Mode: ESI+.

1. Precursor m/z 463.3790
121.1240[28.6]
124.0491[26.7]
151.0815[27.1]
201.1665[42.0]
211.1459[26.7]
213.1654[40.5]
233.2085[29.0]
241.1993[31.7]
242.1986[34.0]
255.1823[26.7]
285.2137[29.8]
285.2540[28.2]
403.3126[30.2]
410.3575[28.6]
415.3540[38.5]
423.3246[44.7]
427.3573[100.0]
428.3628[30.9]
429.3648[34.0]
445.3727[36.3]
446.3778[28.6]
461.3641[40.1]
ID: Precursor loses H2O to 445.3727, 2 H2O to 427.3573. No confident formula. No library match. It comes off at 8.2 min.

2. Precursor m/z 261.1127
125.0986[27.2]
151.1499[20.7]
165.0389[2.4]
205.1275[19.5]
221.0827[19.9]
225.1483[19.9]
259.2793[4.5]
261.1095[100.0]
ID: Small ions: 125.0986 C8H13O+. No confident formula. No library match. It comes off at 8.2 min.

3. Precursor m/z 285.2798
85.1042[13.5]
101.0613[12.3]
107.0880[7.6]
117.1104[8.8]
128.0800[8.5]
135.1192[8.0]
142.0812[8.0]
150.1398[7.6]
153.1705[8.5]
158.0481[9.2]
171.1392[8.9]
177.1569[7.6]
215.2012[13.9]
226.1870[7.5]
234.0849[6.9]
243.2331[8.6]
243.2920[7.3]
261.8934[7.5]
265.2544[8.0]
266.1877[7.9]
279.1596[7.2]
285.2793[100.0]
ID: Tentative composition C18H37O2+. It comes off at 8.2 min.

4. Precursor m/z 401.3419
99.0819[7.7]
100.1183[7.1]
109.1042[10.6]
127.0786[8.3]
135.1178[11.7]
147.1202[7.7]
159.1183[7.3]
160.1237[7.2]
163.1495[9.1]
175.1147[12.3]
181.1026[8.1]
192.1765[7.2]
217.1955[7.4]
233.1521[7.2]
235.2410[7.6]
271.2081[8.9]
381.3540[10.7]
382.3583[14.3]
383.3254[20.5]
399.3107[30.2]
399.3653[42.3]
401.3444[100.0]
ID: Tentative composition C27H45O2+. This scan alone may not settle the call. It comes off at 8.2 min.

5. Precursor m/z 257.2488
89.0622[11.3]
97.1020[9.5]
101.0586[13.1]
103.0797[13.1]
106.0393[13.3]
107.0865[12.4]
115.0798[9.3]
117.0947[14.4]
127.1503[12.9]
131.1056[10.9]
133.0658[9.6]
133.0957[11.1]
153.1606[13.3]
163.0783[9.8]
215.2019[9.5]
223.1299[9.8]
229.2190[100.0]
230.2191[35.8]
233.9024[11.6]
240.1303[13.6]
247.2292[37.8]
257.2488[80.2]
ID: Tentatively Ethyl myristate, CCCCCCCCCCCCCC(=O)OCC or a related isomer (C16H32O2, [M+H]+). It comes off at 8.3 min.

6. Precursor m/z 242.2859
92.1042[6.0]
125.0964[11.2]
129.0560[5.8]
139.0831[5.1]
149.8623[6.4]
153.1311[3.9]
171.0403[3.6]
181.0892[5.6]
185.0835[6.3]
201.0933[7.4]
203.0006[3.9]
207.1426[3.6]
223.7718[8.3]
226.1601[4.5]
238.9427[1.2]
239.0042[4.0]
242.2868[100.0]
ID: Tentative composition C16H36N+. It comes off at 8.3 min.

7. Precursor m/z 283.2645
81.0726[11.7]
93.0702[11.7] "C7H9+"
95.0858[16.6] "C7H11+"
96.0984[12.3]
97.1019[26.8] "C7H13+"
111.1177[15.1] "C8H15+"
121.1031[20.3] "C9H13+"
122.1083[12.2]
123.1177[22.0] "C9H15+"
125.1364[12.5]
135.1190[16.9] "C10H15+"
137.1349[12.9] "C10H17+"
139.1142[15.9] "C9H15O+"
149.1346[33.9] "C11H17+"
163.1484[21.7]
195.2106[15.7] "C14H27+ loss of C4H8O2"
219.2132[72.1] "C16H27+ loss of C2H8O2"
220.2167[21.6]
237.2243[100.0] "C16H29O+ loss of C2H6O"
238.2272[13.7]
266.1486[12.0]
283.2643[99.1] "C18H35O2+ precursor"
ID: C18H35O2+; most likely C18H34O2 as [M+H]+. No structure assigned. Estimated probability 0.81. It comes off at 8.4 min.

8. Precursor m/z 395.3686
95.0892[5.0]
107.0876[5.1] "C8H11+"
109.1019[4.0] "C8H13+"
121.1015[6.2] "C9H13+"
123.1171[7.8] "C9H15+"
133.1021[15.6] "C10H13+"
135.1202[3.8]
145.1026[19.7] "C11H13+"
147.1190[8.3] "C11H15+"
157.1037[4.3] "C12H13+"
159.1190[11.6] "C12H15+"
161.1356[6.6]
173.1363[11.0]
175.1460[3.1]
199.1516[4.9] "C15H19+"
213.1649[4.9] "C16H21+"
242.1996[3.8]
253.1920[3.2]
255.2136[3.7] "C19H27+"
275.2737[4.1] "C20H35+"
377.3208[3.7]
395.3677[100.0] "C29H47+ precursor"
ID: Tentative composition C29H47+. Likely class: Steroids and steroid derivatives. Estimated probability 0.88. It comes off at 8.5 min.
Candidates, with the chance of each: Ikshusterol, CCC(CCC(C)C1CCC2C3C(O)C=C4CC(O)CCC4(C)C3CCC12C)C(C)C as [M+H-2H2O]+ 0.19; Stigmast-4-ene-3,6-diol, CCC(CCC(C)C1CCC2C3CC(O)C4=CC(O)CCC4(C)C3CCC12C)C(C)C as [M+H-2H2O]+ 0.04; CCC(CCC(C)C1CCC2C3C=CC4=CC=CCC4(C)C3CCC12C)C(C)C as [M+H]+ 0.04; none of these 0.73

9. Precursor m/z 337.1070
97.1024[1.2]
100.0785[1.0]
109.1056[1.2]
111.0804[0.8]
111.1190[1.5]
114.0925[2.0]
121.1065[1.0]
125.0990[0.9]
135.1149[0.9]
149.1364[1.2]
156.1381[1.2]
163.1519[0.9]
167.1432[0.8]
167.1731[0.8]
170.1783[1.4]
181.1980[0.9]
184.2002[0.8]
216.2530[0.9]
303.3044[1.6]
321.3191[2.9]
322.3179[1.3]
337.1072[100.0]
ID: Tentative composition C18H18NaO5+. It comes off at 8.5 min.

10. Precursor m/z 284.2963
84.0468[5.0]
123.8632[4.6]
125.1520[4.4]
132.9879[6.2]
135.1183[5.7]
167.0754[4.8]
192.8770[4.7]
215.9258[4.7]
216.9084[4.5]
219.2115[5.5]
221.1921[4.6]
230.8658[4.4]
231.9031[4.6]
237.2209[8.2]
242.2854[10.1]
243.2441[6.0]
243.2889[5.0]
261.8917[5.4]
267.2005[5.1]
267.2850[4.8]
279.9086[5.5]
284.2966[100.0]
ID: Tentative composition C18H38NO+. It comes off at 8.6 min.

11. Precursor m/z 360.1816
103.0555[6.1] "C8H7+"
105.0361[10.1] "C7H5O+"
106.0368[6.8]
112.9381[5.5]
135.0822[6.3] "C9H11O+"
149.0602[5.2] "C9H9O2+"
160.0864[5.5]
163.0770[100.0] "C10H11O2+"
163.1273[4.9]
164.0823[16.6]
165.0746[4.7]
166.1234[4.9] "C10H16NO+"
175.9655[6.3]
181.1266[5.9]
222.1392[5.7]
287.2855[6.2]
309.2229[5.2]
313.1962[4.8]
314.2737[4.2]
326.2191[4.4]
341.3007[4.9]
343.1621[4.8]
ID: Tentative composition C20H26NO5+. Estimated probability 0.82. It comes off at 8.6 min.

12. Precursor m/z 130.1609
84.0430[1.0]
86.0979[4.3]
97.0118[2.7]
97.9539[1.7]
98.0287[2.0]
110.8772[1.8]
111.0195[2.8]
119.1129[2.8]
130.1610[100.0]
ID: Tentative composition C8H20N+. This scan alone may not settle the call. It comes off at 8.7 min.

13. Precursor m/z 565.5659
175.1320[6.1]
186.1245[6.3]
251.1281[10.3]
255.2318[6.3] "C16H31O2+"
281.2962[37.8] "C18H37N2+"
282.2805[100.0] "C18H36NO+"
283.1558[6.3]
283.2812[33.0]
283.9022[6.0]
299.3090[16.8] "C18H39N2O+"
309.3275[34.9] "C20H41N2+"
310.3127[85.1] "C20H40NO+"
310.3737[6.3]
311.3146[21.6]
327.3387[22.5] "C20H43N2O+"
337.1086[9.5]
365.1455[7.8]
374.6876[6.0]
549.5183[6.3]
562.4047[9.0]
563.4327[8.1]
565.5686[82.2] "C36H73N2O2+ precursor"
ID: Tentatively N-[2-(hexadecanoylamino)ethyl]octadecanamide, CCCCCCCCCCCCCCCCCC(=O)NCCNC(=O)CCCCCCCCCCCCCCC or a related isomer (C36H72N2O2, [M+H]+). Estimated probability 0.70. It comes off at 8.9 min.
Candidates for C36H72N2O2 [M+H]+, with the chance of each: N-[2-(hexadecanoylamino)ethyl]octadecanamide, CCCCCCCCCCCCCCCCCC(=O)NCCNC(=O)CCCCCCCCCCCCCCC 0.70; none of these 0.30

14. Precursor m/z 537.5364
254.2466[3.2]
281.2958[25.0] "C18H37N2+"
282.2816[100.0] "C18H36NO+"
283.2841[21.4]
284.2852[2.8]
299.3063[26.6] "C18H39N2O+"
300.3083[5.6]
310.3145[2.1]
337.1073[3.3]
537.5355[43.5] "C34H69N2O2+ precursor"
ID: Tentatively N-[2-(hexadecanoylamino)ethyl]hexadecanamide, CCCCCCCCCCCCCCCC(=O)NCCNC(=O)CCCCCCCCCCCCCCC or a related isomer (C34H68N2O2, [M+H]+). Estimated probability 0.66. It comes off at 9.1 min.
Candidates for C34H68N2O2 [M+H]+, with the chance of each: N-[2-(hexadecanoylamino)ethyl]hexadecanamide, CCCCCCCCCCCCCCCC(=O)NCCNC(=O)CCCCCCCCCCCCCCC 0.66; none of these 0.34

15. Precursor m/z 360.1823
90.0627[5.2]
95.0849[4.4] "C7H11+"
105.0364[32.9]
105.0609[4.8]
106.0351[5.0]
119.0804[4.2]
134.1111[4.3]
145.1517[5.6]
155.0730[4.7] "C8H11O3+"
163.0774[100.0] "C10H11O2+"
164.0786[17.0]
165.0805[5.1]
167.1420[4.4]
190.9027[4.0]
192.8960[5.4]
221.1297[6.9]
225.1056[3.5]
314.2732[6.0]
316.1862[4.2]
327.8507[5.1]
344.3036[4.4]
358.3703[8.0]
ID: Tentative composition C20H26NO5+. This scan alone may not settle the call. Estimated probability 0.82. It comes off at 9.8 min.

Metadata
Sample origin: Homo sapiens
MS platform: maXis
Preparation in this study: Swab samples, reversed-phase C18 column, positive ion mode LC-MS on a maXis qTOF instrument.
Material: skin swab, head
Method: C18 column, positive mode, maXis
Dataset: Surferbiome Morocco
